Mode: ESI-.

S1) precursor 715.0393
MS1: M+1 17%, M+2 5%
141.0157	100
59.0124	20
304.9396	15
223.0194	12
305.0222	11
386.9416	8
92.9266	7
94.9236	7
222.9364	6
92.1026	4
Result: Reads as salt cluster ion (C18H27O18Na8-). Retention time: 0.3 min. Collision energy 32.5.

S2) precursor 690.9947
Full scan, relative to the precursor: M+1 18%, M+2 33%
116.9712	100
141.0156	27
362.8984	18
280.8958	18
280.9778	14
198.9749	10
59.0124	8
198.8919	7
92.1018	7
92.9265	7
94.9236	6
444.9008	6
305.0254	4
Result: Likely inorganic or metal-containing ion. Retention time: 0.3 min. Collision energy 32.5.

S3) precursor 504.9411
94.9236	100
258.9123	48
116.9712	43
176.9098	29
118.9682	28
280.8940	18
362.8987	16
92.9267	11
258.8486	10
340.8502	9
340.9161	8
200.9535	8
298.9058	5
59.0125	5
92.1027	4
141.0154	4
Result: Likely inorganic or metal-containing ion. The spectrum may be mixed. Retention time: 0.3 min. Collision energy 32.5.

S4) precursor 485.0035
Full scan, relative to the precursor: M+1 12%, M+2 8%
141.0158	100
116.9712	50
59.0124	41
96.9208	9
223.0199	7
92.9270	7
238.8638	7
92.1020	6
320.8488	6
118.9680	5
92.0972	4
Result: Reads as salt cluster ion (C12H18O12Na4K-). A better scan would help confirm this. Retention time: 0.3 min. Collision energy 32.5.

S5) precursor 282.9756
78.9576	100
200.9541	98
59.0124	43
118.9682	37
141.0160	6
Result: Likely inorganic or metal-containing ion. The spectrum may be mixed. Retention time: 0.3 min. Collision energy 32.5.

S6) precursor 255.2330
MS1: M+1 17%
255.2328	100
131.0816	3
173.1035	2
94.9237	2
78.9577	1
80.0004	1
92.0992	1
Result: C16H31O2-; most likely C16H32O2 as [M-H]-. No structure assigned. Retention time: 0.3 min. Collision energy 32.5.

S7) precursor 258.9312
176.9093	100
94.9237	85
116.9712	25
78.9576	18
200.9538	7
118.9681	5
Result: Likely inorganic or metal-containing ion. The spectrum may be mixed. Retention time: 0.3 min. Collision energy 32.5.

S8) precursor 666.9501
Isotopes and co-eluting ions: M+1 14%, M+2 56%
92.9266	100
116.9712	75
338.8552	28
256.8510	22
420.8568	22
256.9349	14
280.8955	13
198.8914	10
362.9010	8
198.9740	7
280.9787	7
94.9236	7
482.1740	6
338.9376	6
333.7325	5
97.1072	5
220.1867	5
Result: Likely inorganic or metal-containing ion. Retention time: 0.3 min. Collision energy 32.5.

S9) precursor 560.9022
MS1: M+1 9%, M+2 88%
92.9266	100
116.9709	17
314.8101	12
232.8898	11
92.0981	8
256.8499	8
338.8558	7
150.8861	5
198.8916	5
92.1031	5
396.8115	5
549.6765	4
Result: Likely inorganic or metal-containing ion. Retention time: 0.3 min. Collision energy 32.5.

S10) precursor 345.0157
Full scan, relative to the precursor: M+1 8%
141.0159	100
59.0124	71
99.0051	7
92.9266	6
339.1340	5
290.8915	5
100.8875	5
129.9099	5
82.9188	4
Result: Reads as salt cluster ion (C8H13O9Na4-). Retention time: 0.3 min. Collision energy 32.5.

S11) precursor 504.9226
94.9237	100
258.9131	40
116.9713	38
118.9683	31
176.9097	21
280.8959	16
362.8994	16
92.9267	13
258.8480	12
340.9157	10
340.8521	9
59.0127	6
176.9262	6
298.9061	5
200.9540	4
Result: Likely inorganic or metal-containing ion. The spectrum may be mixed. Retention time: 0.3 min. Collision energy 32.5.

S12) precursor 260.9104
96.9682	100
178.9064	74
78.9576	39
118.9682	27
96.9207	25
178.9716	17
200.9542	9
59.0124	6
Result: Likely inorganic or metal-containing ion. The spectrum may be mixed. Retention time: 0.3 min. Collision energy 32.5.

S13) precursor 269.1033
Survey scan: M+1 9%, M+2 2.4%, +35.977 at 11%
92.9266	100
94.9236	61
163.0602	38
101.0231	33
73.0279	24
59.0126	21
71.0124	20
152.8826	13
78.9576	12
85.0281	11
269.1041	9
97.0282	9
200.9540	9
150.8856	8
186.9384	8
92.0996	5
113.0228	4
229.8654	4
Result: C13H17O6-; most likely C13H18O6 as [M-H]-. No structure assigned. Some main peaks are unassigned, so the spectrum may be mixed. Retention time: 0.3 min. Collision energy 32.5.

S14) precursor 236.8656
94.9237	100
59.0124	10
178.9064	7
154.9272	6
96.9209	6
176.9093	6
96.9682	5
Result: Likely inorganic or metal-containing ion. Retention time: 0.3 min. Collision energy 32.5.

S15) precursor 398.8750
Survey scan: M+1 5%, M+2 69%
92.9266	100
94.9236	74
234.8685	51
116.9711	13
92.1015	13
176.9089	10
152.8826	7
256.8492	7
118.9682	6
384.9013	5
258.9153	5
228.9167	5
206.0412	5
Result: Likely inorganic or metal-containing ion. Retention time: 0.3 min. Collision energy 32.5.

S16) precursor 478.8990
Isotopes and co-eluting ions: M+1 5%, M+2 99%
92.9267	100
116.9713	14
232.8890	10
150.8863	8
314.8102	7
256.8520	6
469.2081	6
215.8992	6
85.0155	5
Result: Likely inorganic or metal-containing ion. Retention time: 0.4 min. Collision energy 32.5.

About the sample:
Sample origin: Homo sapiens
Instrument: Thermo Q Exactive Orbitrap
Extract: methanol
Method: negative ion mode, C18 reversed phase
Material: melanoma cells
Strain: A375
Sample: chromatography: Reversed phase; Phenomenex Kinetex C18 (30 x 2.1mm,1.7 um)
Dataset: Ranolazine induced metabolic rewiring improves melanoma responses to targeted therapy and immunotherapy - lipidomics
